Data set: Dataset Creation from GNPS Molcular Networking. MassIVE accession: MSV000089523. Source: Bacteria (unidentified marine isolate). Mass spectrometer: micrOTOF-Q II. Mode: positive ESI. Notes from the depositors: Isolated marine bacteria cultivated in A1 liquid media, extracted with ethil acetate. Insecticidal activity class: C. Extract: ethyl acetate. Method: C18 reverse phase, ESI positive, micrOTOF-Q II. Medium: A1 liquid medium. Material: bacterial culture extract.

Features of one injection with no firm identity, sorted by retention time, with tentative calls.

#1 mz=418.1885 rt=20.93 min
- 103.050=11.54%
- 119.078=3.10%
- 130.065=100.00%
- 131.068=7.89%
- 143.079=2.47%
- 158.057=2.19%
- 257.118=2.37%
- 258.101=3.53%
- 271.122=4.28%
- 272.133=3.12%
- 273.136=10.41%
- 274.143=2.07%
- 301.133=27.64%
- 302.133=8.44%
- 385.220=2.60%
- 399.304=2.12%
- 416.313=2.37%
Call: No annotation.

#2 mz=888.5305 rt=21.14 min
- 309.114=10.08% "C12H21O9+"
- 365.320=100.00% "C27H41+"
- 366.329=25.34%
- 367.318=4.07% "C23H43O3+"
- 383.331=77.05% "C27H43O+"
- 384.334=19.62%
- 401.335=6.71% "C27H45O2+"
- 419.353=4.72%
- 454.384=81.79% "C27H52NO4+"
- 455.389=24.33%
- 456.392=3.28%
- 472.164=4.72%
- 644.375=3.98%
- 855.700=11.66%
- 856.708=5.51%
- 873.715=36.50%
- 873.909=3.93%
- 874.716=18.92%
Call: Best ion formula, uncertain: C45H78NO16+. Estimated probability 0.53.

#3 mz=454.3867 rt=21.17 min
- 95.080=2.57%
- 105.068=8.55% "C8H9+"
- 107.087=4.04% "C8H11+"
- 109.099=4.69%
- 117.067=2.17%
- 309.256=3.20%
- 365.321=100.00% "C27H41+"
- 366.319=24.98%
- 367.325=2.74%
- 383.329=89.45% "C27H43O+"
- 384.332=23.62%
- 385.337=3.38%
- 401.342=12.65% "C27H45O2+"
- 402.337=4.14% "C26H44NO2+"
Call: [M+NH4]+ of C27H48O4; a weak lead is 5beta-cholestane-3alpha,7alpha,12alpha,26-tetrol, CC(CO)CCCC(C)C1CCC2C3C(O)CC4CC(O)CCC4(C)C3CC(O)C12C or something close to it. Likely class: Steroids and steroid derivatives. Estimated probability 0.58.
Possible structures for C27H48O4 [M+NH4]+ (probability): Cholestane-3,7,12,25-tetrol, CC(CCCC(C)(C)O)C1CCC2C3C(O)CC4CC(O)CCC4(C)C3CC(O)C12C, p=0.08; 5beta-Cholestane-3alpha,7alpha,12alpha,23-tetrol, CC(C)CC(O)CC(C)C1CCC2C3C(O)CC4CC(O)CCC4(C)C3CC(O)C12C, p=0.05; 5beta-cholestane-3alpha,7alpha,12alpha,24-tetrol, CC(C)C(O)CCC(C)C1CCC2C3C(O)CC4CC(O)CCC4(C)C3CC(O)C12C, p=0.04; 5beta-cholestane-3alpha,7alpha,12alpha,26-tetrol, CC(CO)CCCC(C)C1CCC2C3C(O)CC4CC(O)CCC4(C)C3CC(O)C12C, p=0.03; not listed, p=0.80
